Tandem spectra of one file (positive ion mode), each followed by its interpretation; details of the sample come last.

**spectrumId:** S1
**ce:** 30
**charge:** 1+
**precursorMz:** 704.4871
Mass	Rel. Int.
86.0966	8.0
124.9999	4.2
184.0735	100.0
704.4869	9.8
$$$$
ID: Formula candidates: C37H71NO9P+ (94% of fragment height). The first would be C37H70NO9P as [M+H]+. Assuming C37H71NO9P+: main product ions: 184.0735 C5H15NO4P+, 124.9999 C2H6O4P+, 86.0966 C5H12N+. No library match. Retention time: 2.1 min.

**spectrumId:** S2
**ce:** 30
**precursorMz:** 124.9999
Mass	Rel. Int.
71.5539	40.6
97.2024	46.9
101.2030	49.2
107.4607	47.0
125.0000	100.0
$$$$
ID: The ion is C2H6O4P+. May be an in-source fragment. Retention time: 4.6 min.

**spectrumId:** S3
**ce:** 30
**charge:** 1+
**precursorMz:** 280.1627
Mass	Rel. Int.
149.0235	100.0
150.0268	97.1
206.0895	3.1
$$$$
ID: Tentatively Dibutyl phthalate, CCCCOC(=O)c1ccccc1C(=O)OCCCC or a related isomer (C16H22O4, [M+H]+). Class: Benzene and substituted derivatives. The selected precursor is its M+1 isotope peak. (p = 0.57). Retention time: 8.6 min.

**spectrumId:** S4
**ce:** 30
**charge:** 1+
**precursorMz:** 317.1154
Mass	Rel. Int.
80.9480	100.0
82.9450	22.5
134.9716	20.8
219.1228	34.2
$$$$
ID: The ion is C16H22KO4+. This ion alone may not settle the call. Much of the strong signal is not assigned to this ion. Retention time: 10.8 min.

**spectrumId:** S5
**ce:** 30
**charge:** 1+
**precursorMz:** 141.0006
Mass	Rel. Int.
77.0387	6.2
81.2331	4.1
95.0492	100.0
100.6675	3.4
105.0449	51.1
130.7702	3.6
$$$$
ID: The ion is C6H5O2S+. Much of the strong signal is not assigned to this ion. Retention time: 11.9 min.

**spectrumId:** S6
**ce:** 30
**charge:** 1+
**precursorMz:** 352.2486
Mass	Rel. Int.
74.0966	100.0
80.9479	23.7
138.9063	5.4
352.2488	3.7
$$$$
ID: Ion formula probably C20H34NO4+. (p = 0.63). Retention time: 12.6 min.
Assigned peaks: 74.0966: C4H12N+ | 352.2488: C20H34NO4+ (precursor)

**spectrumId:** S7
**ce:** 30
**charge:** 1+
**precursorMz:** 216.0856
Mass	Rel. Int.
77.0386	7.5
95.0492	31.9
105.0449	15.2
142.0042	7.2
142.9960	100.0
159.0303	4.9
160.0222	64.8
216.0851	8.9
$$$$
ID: Mass differences fit C4H8 to 160.0222. Small ions: 105.0449 C6H5N2+, 95.0492 C6H7O+, 77.0386 C6H5+. No confident formula. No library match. Retention time: 13.0 min.

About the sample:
Organism or sample type: Arabidopsis thaliana
Mass spectrometer: Thermo Q Exactive HF hybrid Orbitrap
Material: plant tissue
Method: lipidomics, CSH C18, positive mode
Project: Arabidopsis Nit1 knockout metabolomics
